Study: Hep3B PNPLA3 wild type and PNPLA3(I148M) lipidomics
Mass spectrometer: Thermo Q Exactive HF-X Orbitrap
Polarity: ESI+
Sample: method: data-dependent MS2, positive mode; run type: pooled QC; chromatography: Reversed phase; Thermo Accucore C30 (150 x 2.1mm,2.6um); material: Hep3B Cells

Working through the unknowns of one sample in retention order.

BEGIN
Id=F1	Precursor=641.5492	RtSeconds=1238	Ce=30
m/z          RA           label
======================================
67.0548      78           C5H7+
69.0704      61           C5H9+
81.0703      100          C6H9+
83.0860      65           C6H11+
93.0703      76           C7H9+
95.0858      95           C7H11+
107.0857     41           C8H11+
109.1014     57           C8H13+
121.1012     70           C9H13+
135.1167     55           C10H15+
END
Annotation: Best ion formula, uncertain: C42H73O4+.

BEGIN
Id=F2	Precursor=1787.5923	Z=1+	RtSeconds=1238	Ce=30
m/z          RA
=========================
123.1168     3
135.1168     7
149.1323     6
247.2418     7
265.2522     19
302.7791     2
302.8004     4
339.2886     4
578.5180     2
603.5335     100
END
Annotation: Best ion formula, uncertain: C114H212NO12+. Another ion of the same compound would help confirm this. Some main peaks are unassigned, so the spectrum may be mixed.

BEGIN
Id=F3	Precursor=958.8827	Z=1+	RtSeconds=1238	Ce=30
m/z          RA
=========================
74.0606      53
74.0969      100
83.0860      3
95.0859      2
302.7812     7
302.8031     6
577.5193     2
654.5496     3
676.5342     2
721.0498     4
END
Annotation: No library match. Formula: undetermined.

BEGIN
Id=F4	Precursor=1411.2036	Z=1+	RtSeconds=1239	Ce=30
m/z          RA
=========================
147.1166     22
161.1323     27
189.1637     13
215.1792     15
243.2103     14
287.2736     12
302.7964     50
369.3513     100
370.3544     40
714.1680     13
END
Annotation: Best ion formula, uncertain: C98H156NO4+. Another ion of the same compound would help confirm this.

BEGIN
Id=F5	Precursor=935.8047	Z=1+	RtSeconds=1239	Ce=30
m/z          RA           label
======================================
81.0704      48           C6H9+
83.0859      33           C6H11+
95.0859      59           C7H11+
109.1013     37           C8H13+
121.1012     30           C9H13+
131.0854     25           C10H11+
135.1167     29           C10H15+
287.2364     26
341.2832     100
577.5185     26
END
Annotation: Best ion formula, uncertain: C61H107O6+. (p = 0.86)

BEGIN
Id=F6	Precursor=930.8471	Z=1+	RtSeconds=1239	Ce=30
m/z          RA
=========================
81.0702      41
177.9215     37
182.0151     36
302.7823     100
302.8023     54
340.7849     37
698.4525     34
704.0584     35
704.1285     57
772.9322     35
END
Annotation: Best ion formula, uncertain: C59H112NO6+. Some main peaks are unassigned, so the spectrum may be mixed.

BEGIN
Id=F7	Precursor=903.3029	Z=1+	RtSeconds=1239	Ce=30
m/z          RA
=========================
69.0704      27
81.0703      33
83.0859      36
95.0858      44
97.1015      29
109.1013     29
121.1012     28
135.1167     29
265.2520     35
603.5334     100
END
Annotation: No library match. Formula: undetermined. The spectrum may be mixed.

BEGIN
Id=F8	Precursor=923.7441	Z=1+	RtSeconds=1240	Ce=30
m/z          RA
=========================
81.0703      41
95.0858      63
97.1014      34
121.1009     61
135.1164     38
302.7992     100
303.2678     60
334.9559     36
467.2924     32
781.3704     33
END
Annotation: Best ion formula, uncertain: C57H104KO6+. Another ion of the same compound would help confirm this. Some main peaks are unassigned, so the spectrum may be mixed.

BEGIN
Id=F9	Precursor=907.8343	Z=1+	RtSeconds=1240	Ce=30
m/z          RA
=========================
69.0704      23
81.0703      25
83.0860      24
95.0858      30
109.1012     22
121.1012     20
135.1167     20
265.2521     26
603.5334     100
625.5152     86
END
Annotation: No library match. Formula: undetermined.

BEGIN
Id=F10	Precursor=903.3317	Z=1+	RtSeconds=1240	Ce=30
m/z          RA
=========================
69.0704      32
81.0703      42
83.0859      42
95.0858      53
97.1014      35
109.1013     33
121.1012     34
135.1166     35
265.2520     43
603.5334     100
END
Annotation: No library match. Formula: undetermined. The spectrum may be mixed.

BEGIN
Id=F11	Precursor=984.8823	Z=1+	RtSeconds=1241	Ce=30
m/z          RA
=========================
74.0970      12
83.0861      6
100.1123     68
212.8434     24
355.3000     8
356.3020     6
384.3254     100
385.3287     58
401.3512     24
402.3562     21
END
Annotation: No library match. Formula: undetermined.

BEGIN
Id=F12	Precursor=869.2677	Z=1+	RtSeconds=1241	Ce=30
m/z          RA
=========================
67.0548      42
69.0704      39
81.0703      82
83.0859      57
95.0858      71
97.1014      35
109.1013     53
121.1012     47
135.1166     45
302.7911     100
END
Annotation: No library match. Formula: undetermined.

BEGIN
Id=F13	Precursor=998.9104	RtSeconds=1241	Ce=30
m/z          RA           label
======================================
83.0860      5            C6H11+
114.1278     100
198.1471     2
302.7881     3
END
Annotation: Best ion formula, uncertain: C64H120NO6+. (p = 0.74)

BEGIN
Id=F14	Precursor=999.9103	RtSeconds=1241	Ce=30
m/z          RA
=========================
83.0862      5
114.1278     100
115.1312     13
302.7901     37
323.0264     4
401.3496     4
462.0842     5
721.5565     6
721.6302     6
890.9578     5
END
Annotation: Best ion formula, uncertain: C64H120NO6+. The selected precursor is its M+1 isotope peak. (p = 0.71)

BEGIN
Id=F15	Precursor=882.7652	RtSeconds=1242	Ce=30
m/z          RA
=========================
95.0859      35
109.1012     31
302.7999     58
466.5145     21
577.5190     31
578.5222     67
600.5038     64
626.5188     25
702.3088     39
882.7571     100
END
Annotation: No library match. Formula: undetermined.

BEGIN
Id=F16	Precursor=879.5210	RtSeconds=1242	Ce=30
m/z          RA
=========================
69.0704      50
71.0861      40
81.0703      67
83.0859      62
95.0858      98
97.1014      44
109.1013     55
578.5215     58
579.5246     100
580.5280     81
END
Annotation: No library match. Formula: undetermined. The spectrum may be mixed.

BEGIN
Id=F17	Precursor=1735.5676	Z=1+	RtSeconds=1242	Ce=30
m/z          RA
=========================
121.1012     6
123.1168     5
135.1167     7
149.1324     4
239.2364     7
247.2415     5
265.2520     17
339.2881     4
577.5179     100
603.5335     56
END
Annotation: The ion is C110H208NO12+. Another ion of the same compound would help confirm this. Some main peaks are unassigned, so the spectrum may be mixed.

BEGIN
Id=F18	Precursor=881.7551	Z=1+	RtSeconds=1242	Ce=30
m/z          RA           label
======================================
69.0704      34           C5H9+
71.0860      30           C5H11+
81.0703      48           C6H9+
83.0860      49           C6H11+
95.0856      37           C7H11+
577.5178     94           C35H70NaO4+
599.5001     89
603.5315     30
625.5143     29
881.7554     100          precursor
END
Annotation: Ion C55H102NaO6+, likely [M+Na]+ of C55H102O6; structure open. (p = 0.89)

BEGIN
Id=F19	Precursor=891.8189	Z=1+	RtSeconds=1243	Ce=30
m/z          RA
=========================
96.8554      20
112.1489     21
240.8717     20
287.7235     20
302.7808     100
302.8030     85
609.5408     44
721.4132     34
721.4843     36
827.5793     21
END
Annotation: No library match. Formula: undetermined.

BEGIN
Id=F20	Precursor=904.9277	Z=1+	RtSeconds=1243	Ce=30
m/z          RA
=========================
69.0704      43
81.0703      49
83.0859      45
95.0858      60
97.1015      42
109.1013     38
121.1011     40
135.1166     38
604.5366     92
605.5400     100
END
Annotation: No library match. Formula: undetermined. The spectrum may be mixed.

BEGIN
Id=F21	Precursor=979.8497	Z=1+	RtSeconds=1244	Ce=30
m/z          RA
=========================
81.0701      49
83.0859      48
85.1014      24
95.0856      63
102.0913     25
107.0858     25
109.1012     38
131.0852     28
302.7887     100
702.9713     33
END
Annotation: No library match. Formula: undetermined.

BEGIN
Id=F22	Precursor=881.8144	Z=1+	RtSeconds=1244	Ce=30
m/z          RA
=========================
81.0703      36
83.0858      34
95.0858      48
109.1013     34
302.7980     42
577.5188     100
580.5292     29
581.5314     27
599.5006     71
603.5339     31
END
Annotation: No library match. Formula: undetermined. The spectrum may be mixed.

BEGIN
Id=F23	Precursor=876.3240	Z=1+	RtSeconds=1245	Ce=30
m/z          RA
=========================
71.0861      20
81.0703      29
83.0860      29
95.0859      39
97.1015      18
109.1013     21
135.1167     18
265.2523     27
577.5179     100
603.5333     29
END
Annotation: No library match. Formula: undetermined. The spectrum may be mixed.

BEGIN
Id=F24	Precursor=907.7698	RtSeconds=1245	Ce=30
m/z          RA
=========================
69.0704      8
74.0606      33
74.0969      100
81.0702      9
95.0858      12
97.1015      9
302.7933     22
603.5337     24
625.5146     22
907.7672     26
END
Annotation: The ion is C57H104NaO6+. Some main peaks are unassigned, so the spectrum may be mixed.

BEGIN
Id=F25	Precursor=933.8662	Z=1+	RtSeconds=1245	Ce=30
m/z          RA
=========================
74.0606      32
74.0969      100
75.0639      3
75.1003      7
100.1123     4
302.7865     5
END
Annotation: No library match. Formula: undetermined.

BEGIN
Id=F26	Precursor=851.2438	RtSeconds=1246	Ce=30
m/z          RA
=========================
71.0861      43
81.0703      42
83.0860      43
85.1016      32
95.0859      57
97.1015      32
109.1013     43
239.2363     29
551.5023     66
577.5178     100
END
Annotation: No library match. Formula: undetermined. The spectrum may be mixed.

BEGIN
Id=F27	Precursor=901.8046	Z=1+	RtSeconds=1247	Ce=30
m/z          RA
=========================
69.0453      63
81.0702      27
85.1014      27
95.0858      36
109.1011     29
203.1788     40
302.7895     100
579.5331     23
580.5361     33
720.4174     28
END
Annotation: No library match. Formula: undetermined.

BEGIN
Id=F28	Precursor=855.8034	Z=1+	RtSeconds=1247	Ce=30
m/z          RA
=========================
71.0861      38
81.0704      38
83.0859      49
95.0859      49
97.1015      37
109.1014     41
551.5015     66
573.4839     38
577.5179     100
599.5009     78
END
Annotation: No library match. Formula: undetermined. The spectrum may be mixed.

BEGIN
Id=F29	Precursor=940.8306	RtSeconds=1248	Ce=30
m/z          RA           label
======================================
67.0549      36           C5H7+
71.0860      40           C5H11+
81.0702      85           C6H9+
83.0860      69           C6H11+
93.0703      45           C7H9+
95.0859      100          C7H11+
97.1015      40           C7H13+
109.1013     69           C8H13+
121.1012     52           C9H13+
135.1166     44           C10H15+
END
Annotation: Ion C60H110NO6+, likely [M+NH4]+ of C60H106O6; structure open. Likely class: Glycerolipids. (p = 0.90)

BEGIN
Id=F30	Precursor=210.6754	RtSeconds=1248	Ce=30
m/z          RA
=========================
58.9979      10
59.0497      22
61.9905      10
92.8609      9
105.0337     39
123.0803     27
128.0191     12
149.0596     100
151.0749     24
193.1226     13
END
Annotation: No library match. Formula: undetermined. The spectrum may be mixed.
